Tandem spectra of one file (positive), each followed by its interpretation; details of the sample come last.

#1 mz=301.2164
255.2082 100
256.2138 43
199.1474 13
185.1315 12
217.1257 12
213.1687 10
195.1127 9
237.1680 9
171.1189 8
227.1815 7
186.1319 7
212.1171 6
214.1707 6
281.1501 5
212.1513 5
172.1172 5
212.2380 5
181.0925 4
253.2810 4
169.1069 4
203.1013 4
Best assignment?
Main product ions: 199.1474 C15H19+, 185.1315 C14H17+. Best ion formula, uncertain: C20H29O2+. Retention 6.8 min.

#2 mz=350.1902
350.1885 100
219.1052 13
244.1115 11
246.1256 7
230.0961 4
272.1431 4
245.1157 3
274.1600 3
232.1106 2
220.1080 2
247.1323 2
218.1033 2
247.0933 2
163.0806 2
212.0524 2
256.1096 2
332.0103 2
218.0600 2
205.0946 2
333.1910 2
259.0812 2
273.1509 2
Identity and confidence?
Mass differences fit C6H6 to 272.1431. Assigned ions: 244.1115 C18H14N+, 230.0961 C17H12N+. Best ion formula, uncertain: C26H24N+. Retention 6.8 min.

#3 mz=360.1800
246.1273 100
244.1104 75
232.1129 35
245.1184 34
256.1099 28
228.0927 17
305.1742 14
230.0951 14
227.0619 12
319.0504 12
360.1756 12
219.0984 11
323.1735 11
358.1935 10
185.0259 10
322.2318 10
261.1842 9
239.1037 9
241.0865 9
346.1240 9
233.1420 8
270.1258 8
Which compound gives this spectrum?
Ranked ion formulas (unconfirmed): C20H26NO5+ (score 0.77, explains 63%). If C20H26NO5+: main product ions: 246.1273 C18H16N+, 232.1129 C17H14N+. Retention 6.8 min.

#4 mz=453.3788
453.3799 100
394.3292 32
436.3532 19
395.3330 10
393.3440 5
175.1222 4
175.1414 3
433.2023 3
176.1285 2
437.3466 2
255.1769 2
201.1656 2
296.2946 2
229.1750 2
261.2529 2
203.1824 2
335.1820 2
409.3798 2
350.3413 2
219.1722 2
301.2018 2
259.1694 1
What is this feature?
Mass differences fit NH3 to 436.3532. Main product ions: 436.3532 C25H46N3O3+, 175.1222 C11H15N2+. Likely formula C25H48N4O3 ([M+H]+, ion C25H49N4O3+). Likely class: Carboxylic acids and derivatives. (p = 0.79). Retention 6.9 min.

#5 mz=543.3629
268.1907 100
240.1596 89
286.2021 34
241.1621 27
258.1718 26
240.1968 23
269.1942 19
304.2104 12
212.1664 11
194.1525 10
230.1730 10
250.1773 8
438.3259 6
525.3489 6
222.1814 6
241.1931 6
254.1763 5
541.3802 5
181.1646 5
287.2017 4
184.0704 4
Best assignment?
Fragments: 268.1907 C15H26NO3+, 240.1596 C13H22NO3+. [M+H]+ of C28H50N2O8; a weak lead is Serratamolide C, CCCCCCCCCC1CC(=O)NC(CO)C(=O)OC(CCCCCCC)CC(=O)NC(CO)C(=O)O1 or something close to it. (p = 0.51). Retention 7.0 min.
Possible structures for C28H50N2O8 [M+H]+ (probability): Serratamolide C, CCCCCCCCCC1CC(=O)NC(CO)C(=O)OC(CCCCCCC)CC(=O)NC(CO)C(=O)O1 28%; not listed 72%

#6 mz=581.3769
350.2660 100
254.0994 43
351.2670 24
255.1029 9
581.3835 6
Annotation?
Assigned ions: 350.2660 C19H37NNaO3+, 254.0994 C10H17NNaO5+. Likely formula C29H54N2O8 ([M+Na]+, ion C29H54N2NaO8+). (p = 0.74). Retention 7.0 min.
Possible structures for C29H54N2O8 [M+Na]+ (probability): CCCCCCCCCCCCCC(=O)NC(C(=O)OC1OC(CO)C(O)C(O)C1NC(=O)CCC)C(C)C 25%; not listed 75%

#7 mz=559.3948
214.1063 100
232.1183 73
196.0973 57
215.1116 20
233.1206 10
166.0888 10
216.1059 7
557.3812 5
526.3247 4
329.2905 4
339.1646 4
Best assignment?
Fragment formulas: 232.1183 C10H18NO5+, 214.1063 C10H16NO4+, 196.0973 C10H14NO3+. Best ion formula, uncertain: C29H55N2O8+. (p = 0.69). Retention 7.0 min.
Possible structures for C29H54N2O8 [M+H]+ (probability): CCCCCCCCCCCCCC(=O)NC(C(=O)OC1OC(CO)C(O)C(O)C1NC(=O)CCC)C(C)C 15%; not listed 85%

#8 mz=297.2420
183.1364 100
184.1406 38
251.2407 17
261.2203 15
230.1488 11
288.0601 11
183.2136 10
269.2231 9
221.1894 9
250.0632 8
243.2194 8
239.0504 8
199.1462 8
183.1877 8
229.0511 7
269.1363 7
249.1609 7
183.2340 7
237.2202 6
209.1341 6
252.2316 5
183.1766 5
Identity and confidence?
Mass differences fit 2 H2O to 261.2203. Assigned ions: 261.2203 C18H29O+, 237.2202 C16H29O+, 221.1894 C15H25O+. Best ion formula, uncertain: C18H33O3+. Retention 7.1 min.

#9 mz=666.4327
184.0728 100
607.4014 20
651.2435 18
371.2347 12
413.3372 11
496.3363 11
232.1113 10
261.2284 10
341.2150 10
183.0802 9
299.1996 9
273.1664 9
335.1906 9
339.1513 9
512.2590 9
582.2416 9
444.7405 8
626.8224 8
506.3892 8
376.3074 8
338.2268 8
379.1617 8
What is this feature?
Main product ions: 371.2347 C20H36O4P+, 232.1113 C17H14N+, 184.0728 C5H15NO4P+. Likely formula C33H64NO10P ([M+H]+, ion C33H65NO10P+). Likely class: Glycerophospholipids. (p = 0.78). Retention 7.1 min.

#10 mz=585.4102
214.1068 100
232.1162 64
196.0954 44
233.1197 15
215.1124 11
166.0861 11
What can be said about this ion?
Best ion formula, uncertain: C31H57N2O8+. This scan alone may not settle the call. Retention 7.1 min.

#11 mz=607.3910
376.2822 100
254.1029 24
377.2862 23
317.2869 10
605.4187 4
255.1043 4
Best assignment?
Fragment formulas: 376.2822 C21H39NNaO3+, 254.1029 C12H16NO5+. Best ion formula, uncertain: C31H56N2NaO8+. Likely class: Organooxygen compounds. (p = 0.72). Retention 7.2 min.
Possible structures for C31H56N2O8 [M+Na]+ (probability): N-Butylglucosamine ester derivative A, CCCCCCCCC=CCCCCCC(=O)NC(C(=O)OC1OC(CO)C(O)C(O)C1NC(=O)CCC)C(C)C 18%; not listed 82%

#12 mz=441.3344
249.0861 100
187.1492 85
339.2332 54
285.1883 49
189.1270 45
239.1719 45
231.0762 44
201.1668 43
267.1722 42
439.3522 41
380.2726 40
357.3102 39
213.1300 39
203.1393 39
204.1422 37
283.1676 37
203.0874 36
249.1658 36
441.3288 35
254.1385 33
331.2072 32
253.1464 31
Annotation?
Best ion formula, uncertain: C29H45O3+. This scan alone may not settle the call. Much of the strong signal is not assigned to this ion. Retention 7.3 min.

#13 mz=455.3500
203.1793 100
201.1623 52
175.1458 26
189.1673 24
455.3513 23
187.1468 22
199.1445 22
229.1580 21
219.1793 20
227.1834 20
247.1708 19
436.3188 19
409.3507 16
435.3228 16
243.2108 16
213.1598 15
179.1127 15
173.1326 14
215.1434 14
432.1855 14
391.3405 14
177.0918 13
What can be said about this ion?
Peaks explained: 243.2108 C18H27+, 229.1580 C16H21O+, 203.1793 C15H23+, 173.1326 C13H17+. Best ion formula, uncertain: C30H47O3+. Retention 7.3 min.

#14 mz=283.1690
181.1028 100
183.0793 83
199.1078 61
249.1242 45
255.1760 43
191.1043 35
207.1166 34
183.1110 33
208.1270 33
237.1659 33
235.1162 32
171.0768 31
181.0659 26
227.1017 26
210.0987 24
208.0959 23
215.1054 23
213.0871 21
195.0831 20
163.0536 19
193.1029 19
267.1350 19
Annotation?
Mass differences fit C5H8 to 215.1054. Assigned ions: 207.1166 C16H15+, 183.0793 C13H11O+. Best ion formula, uncertain: C19H23O2+. Much of the strong signal is not assigned to this ion. Retention 7.3 min.

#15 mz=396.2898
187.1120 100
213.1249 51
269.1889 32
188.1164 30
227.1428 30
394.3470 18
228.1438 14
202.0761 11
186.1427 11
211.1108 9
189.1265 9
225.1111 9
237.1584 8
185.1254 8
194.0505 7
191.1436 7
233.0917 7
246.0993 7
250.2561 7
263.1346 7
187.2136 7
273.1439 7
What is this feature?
Assigned ions: 269.1889 C19H25O+, 187.1120 C13H15O+. Best ion formula, uncertain: C26H38NO2+. (p = 0.88). Retention 7.3 min.

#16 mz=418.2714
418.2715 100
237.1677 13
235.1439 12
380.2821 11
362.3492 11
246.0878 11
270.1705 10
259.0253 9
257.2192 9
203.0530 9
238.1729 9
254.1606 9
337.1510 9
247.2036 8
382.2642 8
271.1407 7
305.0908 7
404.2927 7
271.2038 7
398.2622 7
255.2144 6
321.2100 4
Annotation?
Best ion formula, uncertain: C26H37NNaO2+. Another ion of the same compound would help confirm this. Retention 7.3 min.

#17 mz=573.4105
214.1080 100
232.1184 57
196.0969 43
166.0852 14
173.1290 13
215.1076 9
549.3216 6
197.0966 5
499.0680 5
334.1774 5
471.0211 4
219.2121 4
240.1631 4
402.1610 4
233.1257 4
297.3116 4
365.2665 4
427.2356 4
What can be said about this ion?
Peaks explained: 232.1184 C10H18NO5+, 214.1080 C10H16NO4+, 196.0969 C10H14NO3+, 166.0852 C9H12NO2+. Best ion formula, uncertain: C30H57N2O8+. (p = 0.71). Retention 7.3 min.
Possible structures for C30H56N2O8 [M+H]+ (probability): CCCCCCCCCCCCCCC(=O)NC(C(=O)OC1OC(CO)C(O)C(O)C1NC(=O)CCC)C(C)C 38%; not listed 62%

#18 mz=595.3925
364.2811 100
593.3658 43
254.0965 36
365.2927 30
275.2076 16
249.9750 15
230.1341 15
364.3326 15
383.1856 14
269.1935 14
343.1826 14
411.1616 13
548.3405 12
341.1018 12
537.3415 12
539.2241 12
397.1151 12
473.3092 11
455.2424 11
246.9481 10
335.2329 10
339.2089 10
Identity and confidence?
Fragment formulas: 537.3415 C28H50NaO8+, 364.2811 C20H39NNaO3+, 343.1826 C14H28N2NaO6+. Best ion formula, uncertain: C30H56N2NaO8+. Retention 7.3 min.

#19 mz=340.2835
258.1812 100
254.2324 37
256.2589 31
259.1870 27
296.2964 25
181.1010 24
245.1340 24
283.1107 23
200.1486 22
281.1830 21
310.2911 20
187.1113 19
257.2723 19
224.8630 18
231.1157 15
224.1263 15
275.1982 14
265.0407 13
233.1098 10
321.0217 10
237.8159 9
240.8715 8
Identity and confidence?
Best ion formula, uncertain: C20H38NO3+. This scan alone may not settle the call. Retention 7.4 min.

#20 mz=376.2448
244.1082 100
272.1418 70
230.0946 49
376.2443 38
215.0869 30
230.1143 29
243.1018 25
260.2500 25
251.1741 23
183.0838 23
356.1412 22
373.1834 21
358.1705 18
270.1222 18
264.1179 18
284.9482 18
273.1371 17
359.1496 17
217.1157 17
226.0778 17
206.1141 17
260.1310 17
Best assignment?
Best ion formula, uncertain: C20H35NNaO4+. This scan alone may not settle the call. Much of the strong signal is not assigned to this ion. Retention 7.4 min.

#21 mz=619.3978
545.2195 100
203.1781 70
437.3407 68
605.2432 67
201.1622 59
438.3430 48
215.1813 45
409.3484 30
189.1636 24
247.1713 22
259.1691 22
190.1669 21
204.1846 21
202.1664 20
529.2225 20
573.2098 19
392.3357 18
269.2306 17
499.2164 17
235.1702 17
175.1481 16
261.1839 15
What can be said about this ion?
Main product ions: 437.3407 C30H45O2+, 189.1636 C14H21+. The ion is C39H55O6+. Much of the strong signal is not assigned to this ion. Retention 7.5 min.

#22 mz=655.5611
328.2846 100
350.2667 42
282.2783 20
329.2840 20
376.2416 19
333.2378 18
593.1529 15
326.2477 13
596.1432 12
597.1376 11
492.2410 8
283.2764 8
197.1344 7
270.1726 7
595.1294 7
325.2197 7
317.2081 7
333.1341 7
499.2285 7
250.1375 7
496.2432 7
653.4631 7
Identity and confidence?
Main product ions: 333.2378 C16H33N2O5+, 329.2840 C23H37O+, 328.2846 C19H38NO3+, 282.2783 C18H36NO+. Best ion formula, uncertain: C38H75N2O6+. (p = 0.67). Retention 7.5 min.

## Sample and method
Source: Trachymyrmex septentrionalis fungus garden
MS platform: maXis
Sample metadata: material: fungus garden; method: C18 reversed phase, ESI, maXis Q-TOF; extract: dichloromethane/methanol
Data set: NSF T septentrionalis Fungus Gardens Extracts 01
MassIVE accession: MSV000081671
